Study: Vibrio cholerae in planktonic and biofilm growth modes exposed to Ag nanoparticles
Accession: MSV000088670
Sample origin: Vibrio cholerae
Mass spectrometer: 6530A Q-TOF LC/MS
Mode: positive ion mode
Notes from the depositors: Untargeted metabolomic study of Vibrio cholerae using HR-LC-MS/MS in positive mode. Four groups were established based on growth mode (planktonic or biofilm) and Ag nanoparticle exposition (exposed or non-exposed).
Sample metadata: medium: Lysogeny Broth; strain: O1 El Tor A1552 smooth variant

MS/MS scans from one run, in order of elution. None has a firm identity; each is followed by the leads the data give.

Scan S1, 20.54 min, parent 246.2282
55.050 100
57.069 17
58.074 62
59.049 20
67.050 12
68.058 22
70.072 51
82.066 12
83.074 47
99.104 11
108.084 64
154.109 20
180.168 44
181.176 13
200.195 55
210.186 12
No confident match or formula.

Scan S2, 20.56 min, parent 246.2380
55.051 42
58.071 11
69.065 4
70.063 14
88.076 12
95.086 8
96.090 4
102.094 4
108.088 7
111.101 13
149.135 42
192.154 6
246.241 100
No confident match or formula.

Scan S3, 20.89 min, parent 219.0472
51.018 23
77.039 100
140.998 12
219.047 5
Likely Diphenylsulfone, O=S(=O)(c1ccccc1)c1ccccc1 (C12H10O2S, [M+H]+).
Ranked candidates for C12H10O2S [M+H]+: Diphenylsulfone, O=S(=O)(c1ccccc1)c1ccccc1, p=73%; other, p=27%
Annotated peaks: 77.039: C6H5+ phenyl; 219.047: C12H11O2S+ precursor

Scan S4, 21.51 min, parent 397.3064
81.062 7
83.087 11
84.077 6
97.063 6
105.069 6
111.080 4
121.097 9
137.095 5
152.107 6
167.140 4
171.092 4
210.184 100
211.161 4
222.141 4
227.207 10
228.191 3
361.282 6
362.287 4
Ion formula probably C22H41N2O4+.
Ranked candidates for C22H40N2O4 [M+H]+: 2-[[(Z)-13-(heptanoylamino)tridec-8-enoyl]amino]acetic acid, CCCCCCC(=O)NCCCCC=CCCCCCCC(=O)NCC(=O)O, p=13%; other, p=87%
Annotated peaks: 105.069: C8H9+; 121.097: C4H13N2O2+; 137.095: C9H13O+; 152.107: C9H14NO+; 210.184: C13H24NO+ (C9H17NO3 lost); 361.282: C22H37N2O2+ (2 H2O lost)

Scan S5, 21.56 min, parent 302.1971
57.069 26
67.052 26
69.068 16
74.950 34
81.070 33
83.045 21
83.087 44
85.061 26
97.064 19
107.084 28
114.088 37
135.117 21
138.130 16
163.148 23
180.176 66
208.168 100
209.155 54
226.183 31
Ion formula probably C15H28NO5+.

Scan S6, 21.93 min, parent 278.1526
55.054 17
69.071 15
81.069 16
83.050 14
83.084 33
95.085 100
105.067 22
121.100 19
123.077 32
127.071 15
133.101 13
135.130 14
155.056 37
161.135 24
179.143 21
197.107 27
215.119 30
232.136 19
By mass alone: 133.101 C10H13+, 95.085 C7H11+, 83.084 C6H11+, 81.069 C6H9+, 55.054 C4H7+. Formula candidates: C12H25NO4P+ (63% of fragment height).

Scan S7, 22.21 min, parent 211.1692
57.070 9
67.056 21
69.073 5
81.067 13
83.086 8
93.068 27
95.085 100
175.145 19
A weak lead: FA 13:1;O, C13H24O3, [M+H-H2O]+. This scan alone may not settle the call.
Annotated peaks: 57.070: C4H9+ (C9H14O2 lost); 83.086: C6H11+ (C7H12O2 lost); 95.085: C7H11+ (C6H12O2 lost)

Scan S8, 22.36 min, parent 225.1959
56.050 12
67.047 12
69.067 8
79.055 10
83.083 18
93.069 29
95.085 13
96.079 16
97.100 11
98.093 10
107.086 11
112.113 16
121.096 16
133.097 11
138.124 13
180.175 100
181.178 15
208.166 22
Ion C13H25N2O+, likely [M+H]+ of C13H24N2O; structure open.
Annotated peaks: 56.050: C3H6N+ (C10H19NO lost); 79.055: C6H7+ (C7H18N2O lost); 93.069: C7H9+ (C6H16N2O lost); 95.085: C7H11+ (C6H14N2O lost); 96.079: C6H10N+ (C7H15NO lost); 97.100: C7H13+ (C6H12N2O lost); 107.086: C8H11+ (C5H14N2O lost); 180.175: C12H22N+ (CH3NO lost)

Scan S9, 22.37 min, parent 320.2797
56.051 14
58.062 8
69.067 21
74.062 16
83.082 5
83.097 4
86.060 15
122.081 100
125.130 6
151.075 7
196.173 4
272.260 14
Composition C17H38NO4+; not identified further. This scan alone may not settle the call.
Annotated peaks: 86.060: C4H8NO+; 122.081: C4H12NO3+ (C13H26O lost)

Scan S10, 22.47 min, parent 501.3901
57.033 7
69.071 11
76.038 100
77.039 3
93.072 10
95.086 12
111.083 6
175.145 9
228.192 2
Ion formula probably C27H53N2O6+. This scan alone may not settle the call.
Annotated peaks: 57.033: C3H5O+; 69.071: C5H9+; 76.038: C2H6NO2+; 95.086: C7H11+; 175.145: C8H19N2O2+

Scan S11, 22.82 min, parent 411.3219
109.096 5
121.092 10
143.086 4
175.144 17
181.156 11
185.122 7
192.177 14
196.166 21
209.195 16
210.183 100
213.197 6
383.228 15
Ion formula probably C23H43N2O4+.
Annotated peaks: 175.144: C8H19N2O2+; 210.183: C13H24NO+; 213.197: C12H25N2O+ (C11H18O3 lost)

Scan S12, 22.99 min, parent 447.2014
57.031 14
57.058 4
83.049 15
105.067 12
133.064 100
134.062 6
Ion formula probably C24H31O8+. This scan alone may not settle the call.
Annotated peaks: 83.049: C5H7O+; 133.064: C9H9O+

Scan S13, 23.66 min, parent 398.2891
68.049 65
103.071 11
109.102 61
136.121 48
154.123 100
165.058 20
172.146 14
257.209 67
Ion formula probably C22H40NO5+. This scan alone may not settle the call.
Annotated peaks: 68.049: C4H6N+; 109.102: C8H13+; 154.123: C9H16NO+; 257.209: C15H29O3+ (C7H11NO2 lost)

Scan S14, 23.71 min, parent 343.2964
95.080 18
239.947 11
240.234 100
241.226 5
Composition C19H39N2O3+; not identified further.

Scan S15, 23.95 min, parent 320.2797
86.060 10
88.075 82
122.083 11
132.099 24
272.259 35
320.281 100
By mass alone: 88.075 C4H10NO+, 86.060 C4H8NO+. Formula candidates: C17H38NO4+ (69% of fragment height).

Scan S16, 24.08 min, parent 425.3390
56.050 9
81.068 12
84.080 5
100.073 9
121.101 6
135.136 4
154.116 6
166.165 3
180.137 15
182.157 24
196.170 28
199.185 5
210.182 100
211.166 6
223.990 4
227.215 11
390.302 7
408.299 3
Ion formula probably C24H45N2O4+. This scan alone may not settle the call. Much of the strong signal is not assigned to this ion.

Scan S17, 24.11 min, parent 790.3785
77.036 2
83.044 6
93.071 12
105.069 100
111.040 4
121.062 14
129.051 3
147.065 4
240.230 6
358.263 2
Ion formula probably C44H56NO12+. This ion alone may not settle the call.
Annotated peaks: 105.069: C8H9+; 240.230: C15H30NO+

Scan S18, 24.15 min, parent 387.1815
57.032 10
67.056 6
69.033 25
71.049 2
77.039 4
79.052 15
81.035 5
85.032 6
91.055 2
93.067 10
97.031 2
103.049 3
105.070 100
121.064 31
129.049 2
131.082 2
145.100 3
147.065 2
Ion C22H27O6+, likely [M+H]+ of C22H26O6; structure open.
Ranked candidates for C22H26O6 [M+H]+: Cc1ccc(C2OC3COC(c4ccc(C)cc4)OC3C(C(O)CO)O2)cc1, p=34%; Cc1ccccc1C1(C)OC2COC(c3ccccc3)OC2C(C(O)CO)O1, p=11%; Cc1ccc(C2OCC(C(O)C(O)C3COC(c4ccc(C)cc4)O3)O2)cc1, p=6%; CC1(c2ccccc2)OC2COC(C)(c3ccccc3)OC2C(C(O)CO)O1, p=5%; Cc1ccc(C2OCC(C3OC(c4ccc(C)cc4)OC3C(O)CO)O2)cc1, p=4%; other, p=40%
Annotated peaks: 69.033: C4H5O+; 77.039: C6H5+; 105.070: C8H9+; 121.064: C8H9O+

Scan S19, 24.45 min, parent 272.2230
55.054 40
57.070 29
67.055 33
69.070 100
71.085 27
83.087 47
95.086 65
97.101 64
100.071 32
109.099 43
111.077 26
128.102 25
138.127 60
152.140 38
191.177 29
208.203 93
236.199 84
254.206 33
Composition C15H30NO3+; not identified further. This scan alone may not settle the call.
Annotated peaks: 55.054: C4H7+; 57.070: C4H9+; 67.055: C5H7+; 69.070: C5H9+; 71.085: C5H11+; 83.087: C6H11+ (C9H19NO3 lost); 95.086: C7H11+ (C8H19NO3 lost); 97.101: C7H13+ (C8H17NO3 lost); 138.127: C9H16N+ (C6H14O3 lost); 236.199: C15H26NO+ (2 H2O lost)

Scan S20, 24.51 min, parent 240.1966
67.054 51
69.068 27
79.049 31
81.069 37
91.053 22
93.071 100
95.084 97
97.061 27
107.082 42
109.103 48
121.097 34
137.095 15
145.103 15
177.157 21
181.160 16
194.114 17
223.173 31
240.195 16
Composition C14H26NO2+; not identified further. This scan alone may not settle the call.
Annotated peaks: 67.054: C5H7+ (C9H19NO2 lost); 81.069: C6H9+ (C8H17NO2 lost); 91.053: C7H7+ (C7H19NO2 lost); 93.071: C7H9+ (C7H17NO2 lost); 95.084: C7H11+ (C7H15NO2 lost); 137.095: C9H13O+ (C5H13NO lost); 240.195: C14H26NO2+ precursor

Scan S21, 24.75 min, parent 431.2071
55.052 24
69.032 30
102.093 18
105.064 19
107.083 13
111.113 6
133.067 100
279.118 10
Ion formula probably C24H31O7+. This scan alone may not settle the call. Much of the strong signal is not assigned to this ion.

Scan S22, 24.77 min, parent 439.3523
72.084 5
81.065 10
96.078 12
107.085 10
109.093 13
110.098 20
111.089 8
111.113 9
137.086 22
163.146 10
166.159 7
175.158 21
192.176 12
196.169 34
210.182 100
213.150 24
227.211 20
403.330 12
Ion formula probably C25H47N2O4+. This scan alone may not settle the call.

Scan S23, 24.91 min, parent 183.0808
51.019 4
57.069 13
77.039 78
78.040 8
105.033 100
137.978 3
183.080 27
Likely Benzophenone, O=C(c1ccccc1)c1ccccc1 (C13H10O, [M+H]+).
Ranked candidates for C13H10O [M+H]+: Benzophenone, O=C(c1ccccc1)c1ccccc1, p=84%; other, p=16%
Annotated peaks: 77.039: C6H5+ phenyl; 105.033: C7H5O+ benzoyl; 183.080: C13H11O+ precursor

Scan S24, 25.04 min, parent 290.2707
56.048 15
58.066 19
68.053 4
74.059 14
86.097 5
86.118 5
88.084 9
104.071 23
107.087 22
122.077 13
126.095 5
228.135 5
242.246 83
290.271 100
By mass alone: 104.071 C4H10NO2+, 86.097 C5H12N+, 74.059 C3H8NO+, 56.048 C3H6N+. Formula candidates: C16H36NO3+ (49% of fragment height).

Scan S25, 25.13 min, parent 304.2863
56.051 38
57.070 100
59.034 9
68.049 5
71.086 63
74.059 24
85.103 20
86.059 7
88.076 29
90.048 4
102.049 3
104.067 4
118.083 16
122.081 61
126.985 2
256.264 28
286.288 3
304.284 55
Ion C17H38NO3+, likely [M+H]+ of C17H37NO3; structure open. Likely class: Organonitrogen compounds.
Ranked candidates for C17H37NO3 [M+H]+: N,N-bis(2-hydroxyethyl)tridecan-1-amine oxide, CCCCCCCCCCCCC[N+]([O-])(CCO)CCO, p=49%; other, p=51%
Annotated peaks: 57.070: C4H9+; 68.049: C4H6N+; 71.086: C5H11+; 74.059: C3H8NO+; 86.059: C4H8NO+; 88.076: C4H10NO+; 122.081: C4H12NO3+ (C13H26 lost); 256.264: C16H34NO+ (CH4O2 lost); 304.284: C17H38NO3+ precursor
